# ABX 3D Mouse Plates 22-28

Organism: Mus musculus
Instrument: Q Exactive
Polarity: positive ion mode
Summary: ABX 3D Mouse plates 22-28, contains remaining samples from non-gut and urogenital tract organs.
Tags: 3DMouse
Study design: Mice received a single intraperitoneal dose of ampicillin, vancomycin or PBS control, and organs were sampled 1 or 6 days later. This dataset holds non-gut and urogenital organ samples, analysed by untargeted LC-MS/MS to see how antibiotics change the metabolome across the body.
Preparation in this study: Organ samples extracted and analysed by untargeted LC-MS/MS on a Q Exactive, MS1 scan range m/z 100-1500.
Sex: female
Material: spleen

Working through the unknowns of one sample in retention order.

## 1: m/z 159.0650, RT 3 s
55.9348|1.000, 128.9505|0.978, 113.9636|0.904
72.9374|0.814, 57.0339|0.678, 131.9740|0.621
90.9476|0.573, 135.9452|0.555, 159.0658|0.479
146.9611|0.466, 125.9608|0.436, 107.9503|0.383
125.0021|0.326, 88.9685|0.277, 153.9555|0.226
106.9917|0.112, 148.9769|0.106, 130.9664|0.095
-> Best ion formula, uncertain: C7H11O4+. A better scan would help confirm this. Some main peaks are unassigned, so the spectrum may be mixed.

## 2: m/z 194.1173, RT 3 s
194.1173|1.000 C11H16NO2+ (precursor), 135.0439|0.607 C8H7O2+, 58.0655|0.187 C3H8N+
107.0490|0.028 C7H7O+
-> [M]+ of C11H16NO2; best candidate, uncertain: (4-carboxyphenyl)methyl-trimethylazanium, C[N+](C)(C)Cc1ccc(C(=O)O)cc1. (p = 0.58).
Chance of each structure for C11H16NO2 [M]+: (4-carboxyphenyl)methyl-trimethylazanium, C[N+](C)(C)Cc1ccc(C(=O)O)cc1 (58%); (3-carboxyphenyl)methyl-trimethylazanium, C[N+](C)(C)Cc1cccc(C(=O)O)c1 (6%); not listed (36%)

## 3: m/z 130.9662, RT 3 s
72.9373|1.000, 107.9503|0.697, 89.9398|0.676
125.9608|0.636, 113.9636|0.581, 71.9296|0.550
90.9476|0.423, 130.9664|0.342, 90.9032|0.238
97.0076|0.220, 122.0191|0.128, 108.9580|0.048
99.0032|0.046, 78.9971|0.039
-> Likely iron adduct ion: FeC2H5NO2+. (p = 0.97)

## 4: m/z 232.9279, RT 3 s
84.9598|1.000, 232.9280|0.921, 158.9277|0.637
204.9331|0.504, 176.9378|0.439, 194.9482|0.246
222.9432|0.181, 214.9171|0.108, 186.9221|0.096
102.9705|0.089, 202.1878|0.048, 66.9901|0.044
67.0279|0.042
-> Likely inorganic or metal-containing ion. (p = 0.80)

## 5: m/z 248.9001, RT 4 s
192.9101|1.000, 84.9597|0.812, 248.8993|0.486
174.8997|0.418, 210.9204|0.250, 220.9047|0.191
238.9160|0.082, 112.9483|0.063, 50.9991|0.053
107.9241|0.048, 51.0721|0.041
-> Likely inorganic or metal-containing ion. (p = 0.80)

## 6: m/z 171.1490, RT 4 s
171.1489|1.000 C9H19N2O+ (precursor), 89.0709|0.747 C3H9N2O+, 148.9768|0.534
72.0446|0.478 C3H6NO+, 130.9661|0.293, 83.0857|0.177 C6H11+
89.9399|0.113, 125.9608|0.074, 147.9690|0.063
107.9501|0.046, 61.9275|0.023
-> [M+H]+ of C9H18N2O; best candidate, uncertain: 3-Cyclohexyl-1,1-dimethylurea, CN(C)C(=O)NC1CCCCC1. (p = 0.59).
Chance of each structure for C9H18N2O [M+H]+: 3-Cyclohexyl-1,1-dimethylurea, CN(C)C(=O)NC1CCCCC1 (59%); not listed (41%)

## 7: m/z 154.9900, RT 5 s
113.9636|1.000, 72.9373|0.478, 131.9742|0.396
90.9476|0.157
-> Likely inorganic or metal-containing ion. (p = 0.80)

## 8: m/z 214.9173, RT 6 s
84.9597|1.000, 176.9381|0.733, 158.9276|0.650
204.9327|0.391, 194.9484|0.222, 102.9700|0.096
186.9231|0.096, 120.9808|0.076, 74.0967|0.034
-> Likely inorganic or metal-containing ion. (p = 0.80)

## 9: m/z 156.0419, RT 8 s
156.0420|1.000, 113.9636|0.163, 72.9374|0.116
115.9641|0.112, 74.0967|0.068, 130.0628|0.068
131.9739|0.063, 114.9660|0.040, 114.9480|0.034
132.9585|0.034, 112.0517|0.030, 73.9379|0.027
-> Likely inorganic or metal-containing ion. A better scan would help confirm this. (p = 0.78)

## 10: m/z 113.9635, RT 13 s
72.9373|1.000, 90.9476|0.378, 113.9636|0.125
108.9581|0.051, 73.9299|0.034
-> Likely iron adduct ion: FeC2H4NO+. (p = 0.97)

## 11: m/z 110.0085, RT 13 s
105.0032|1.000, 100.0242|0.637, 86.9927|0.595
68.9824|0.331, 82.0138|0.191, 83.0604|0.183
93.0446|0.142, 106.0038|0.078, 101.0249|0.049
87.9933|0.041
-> Likely magnesium adduct ion: MgC3H4NO2+. (p = 0.96)

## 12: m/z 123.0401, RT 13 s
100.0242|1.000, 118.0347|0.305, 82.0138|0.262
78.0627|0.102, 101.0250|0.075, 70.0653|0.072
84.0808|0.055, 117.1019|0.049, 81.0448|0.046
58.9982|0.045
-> Likely magnesium adduct ion: MgC4H7N2O+. (p = 0.89)

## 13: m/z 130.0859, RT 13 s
84.0807|1.000 C5H10N+, 130.0860|0.363 C6H12NO2+ (precursor), 112.1118|0.194
84.0444|0.042 C4H6NO+, 85.0839|0.032
-> [M+H]+ of C6H11NO2; best candidate, uncertain: Pipecolic acid, O=C(O)C1CCCCN1. Likely class: Carboxylic acids and derivatives. (p = 0.61).
Chance of each structure for C6H11NO2 [M+H]+: Pipecolic acid, O=C(O)C1CCCCN1 (61%); not listed (39%)

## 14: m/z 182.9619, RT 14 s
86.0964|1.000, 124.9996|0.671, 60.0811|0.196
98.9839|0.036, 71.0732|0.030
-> Likely inorganic or metal-containing ion. A better scan would help confirm this. (p = 0.73)

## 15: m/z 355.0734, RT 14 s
177.0327|1.000 C5H9N2O3S+, 131.0451|0.450 C4H7N2O3+, 130.0498|0.337 C5H8NO3+
185.9599|0.324 C4N3O4S+, 235.0206|0.301 C7H11N2O3S2+, 355.0740|0.256 C10H19N4O6S2+ (precursor)
207.9980|0.247, 211.0199|0.193 C5H11N2O3S2+, 201.9332|0.188
212.8515|0.182, 203.9319|0.161, 179.0486|0.161 C5H11N2O3S+
209.0053|0.149 C5H9N2O3S2+, 70.0654|0.143 C4H8N+, 84.0808|0.113 C5H10N+
110.0713|0.106 C5H8N3+, 129.1019|0.106 C6H13N2O+, 86.9086|0.092
-> Tentatively Cys-Gly disulfide, NC(CSSCC(N)C(=O)NCC(=O)O)C(=O)NCC(=O)O or a related isomer (C10H18N4O6S2, [M+H]+). Likely class: Carboxylic acids and derivatives. (p = 0.53).
Chance of each structure for C10H18N4O6S2 [M+H]+: Cys-Gly disulfide, NC(CSSCC(N)C(=O)NCC(=O)O)C(=O)NCC(=O)O (53%); NCC(=O)NC(CSSCC(NC(=O)CN)C(=O)O)C(=O)O (4%); NCC(=O)NC(CSSCC(N)C(=O)NCC(=O)O)C(=O)O (4%); not listed (39%)

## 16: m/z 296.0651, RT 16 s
104.1068|1.000 C5H14NO+ choline, 236.9921|0.308 C5H11KO6P+ (piece *CCOP(=O)([O-])OCC(O)CO), 296.0652|0.283 C8H20KNO6P+ (precursor)
86.0964|0.154 C5H12N+
-> [M+K]+ of C8H20NO6P, probably Glycero-3-phosphocholine, C[N+](C)(C)CCOP(=O)([O-])OCC(O)CO. Likely class: Glycerophospholipids. (p = 0.87).
Chance of each structure for C8H20NO6P [M+K]+: Glycero-3-phosphocholine, C[N+](C)(C)CCOP(=O)([O-])OCC(O)CO (87%); not listed (13%)

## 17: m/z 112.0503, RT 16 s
112.0503|1.000 C4H6N3O+ (precursor), 95.0238|0.112 C4H3N2O+, 84.0807|0.045
69.0449|0.036 C3H5N2+, 94.0398|0.012 C4H4N3+, 70.0653|0.011
95.0601|0.010, 70.0289|0.006 C3H4NO+
-> [M+H]+ of C4H5N3O, probably Cytosine, N=c1ccnc(O)[nH]1. Likely class: Diazines. (p = 0.76).
Chance of each structure for C4H5N3O [M+H]+: Cytosine, N=c1ccnc(O)[nH]1 (76%); not listed (24%)

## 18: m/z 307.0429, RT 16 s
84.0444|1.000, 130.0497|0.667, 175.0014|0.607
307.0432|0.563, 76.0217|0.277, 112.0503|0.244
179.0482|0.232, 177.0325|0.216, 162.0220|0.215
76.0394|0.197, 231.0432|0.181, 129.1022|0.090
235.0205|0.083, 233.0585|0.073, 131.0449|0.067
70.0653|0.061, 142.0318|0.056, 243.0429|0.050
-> Losses from the precursor: C5H8O4 to 175.0014. Fragments with one fitting formula: 130.0497 C5H8NO3+, 112.0503 C4H6N3O+, 84.0444 C4H6NO+, 76.0394 C2H6NO2+, 70.0653 C4H8N+. Commonly read as 84.0444 (glutamate or glutamine fragment), though other structures fit. Candidate ion formulas, none certain: C8H12N4O7P+ 0.33.

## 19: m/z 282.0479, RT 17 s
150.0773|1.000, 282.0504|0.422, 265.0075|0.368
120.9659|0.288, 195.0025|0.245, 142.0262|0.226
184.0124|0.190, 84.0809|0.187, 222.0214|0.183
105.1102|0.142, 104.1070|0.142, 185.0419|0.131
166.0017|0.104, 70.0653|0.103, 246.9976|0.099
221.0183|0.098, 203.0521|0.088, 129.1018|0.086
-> Fragments with one fitting formula: 150.0773 C6H8N5+, 129.1018 C6H13N2O+, 70.0653 C4H8N+.

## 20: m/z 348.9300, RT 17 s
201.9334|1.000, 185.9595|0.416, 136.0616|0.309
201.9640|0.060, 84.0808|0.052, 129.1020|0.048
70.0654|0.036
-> Likely inorganic or metal-containing ion. (p = 0.80)

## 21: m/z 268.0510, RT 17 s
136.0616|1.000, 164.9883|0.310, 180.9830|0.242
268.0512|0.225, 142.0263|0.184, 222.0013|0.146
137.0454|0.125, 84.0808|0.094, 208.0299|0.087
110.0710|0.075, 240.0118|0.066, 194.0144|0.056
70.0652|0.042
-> Ion formula C9H15KN3O2S+; adduct and structure open. This ion alone may not settle the call.

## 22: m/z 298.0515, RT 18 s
177.0326|1.000 C5H9N2O3S+, 130.0497|0.532 C5H8NO3+, 122.0268|0.246 C3H8NO2S+
298.0518|0.227 C8H16N3O5S2+ (precursor), 131.0449|0.182 C4H7N2O3+, 235.0203|0.162 C7H11N2O3S2+
239.1135|0.106, 112.0391|0.093 C5H6NO2+, 145.0606|0.080 C5H9N2O3+
136.0615|0.078, 92.0164|0.074 C2H6NOS+, 84.0444|0.067 C4H6NO+
151.9834|0.060 C3H6NO2S2+, 153.9990|0.054 C3H8NO2S2+, 85.0396|0.052 C3H5N2O+
195.0253|0.050 C5H11N2O2S2+, 193.1083|0.049, 179.0483|0.047 C5H11N2O3S+
-> [M+H]+ of C8H15N3O5S2; probably Cystinylglycine, NC(CSSCC(N)C(=O)NCC(=O)O)C(=O)O or a near isomer. Likely class: Carboxylic acids and derivatives. (p = 0.81).
Chance of each structure for C8H15N3O5S2 [M+H]+: Cystinylglycine, NC(CSSCC(N)C(=O)NCC(=O)O)C(=O)O (81%); NCC(=O)NC(CSSCC(N)C(=O)O)C(=O)O (4%); not listed (15%)

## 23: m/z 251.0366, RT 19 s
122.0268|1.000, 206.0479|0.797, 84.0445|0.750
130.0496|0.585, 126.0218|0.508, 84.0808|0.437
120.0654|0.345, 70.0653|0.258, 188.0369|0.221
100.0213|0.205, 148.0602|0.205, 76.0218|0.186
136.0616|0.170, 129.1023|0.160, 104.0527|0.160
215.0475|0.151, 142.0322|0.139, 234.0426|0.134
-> The ion at 126.0218 would be the monomer if this is a proton-bound dimer. Fragments with one fitting formula: 130.0496 C5H8NO3+.

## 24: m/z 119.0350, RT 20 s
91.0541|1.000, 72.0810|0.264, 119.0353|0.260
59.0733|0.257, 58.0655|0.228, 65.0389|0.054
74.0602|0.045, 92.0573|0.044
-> Ion formula C5H3N4+; adduct and structure open. This ion alone may not settle the call.

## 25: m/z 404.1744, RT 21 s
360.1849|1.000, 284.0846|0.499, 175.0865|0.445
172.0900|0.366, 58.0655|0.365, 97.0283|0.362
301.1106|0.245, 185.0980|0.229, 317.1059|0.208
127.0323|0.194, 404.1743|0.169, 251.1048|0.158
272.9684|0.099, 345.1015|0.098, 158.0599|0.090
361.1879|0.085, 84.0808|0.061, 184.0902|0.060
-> Losses from the precursor: CO2 to 360.1849. Fragments with one fitting formula: 97.0283 C5H5O2+, 84.0808 C5H10N+, 58.0655 C3H8N+.
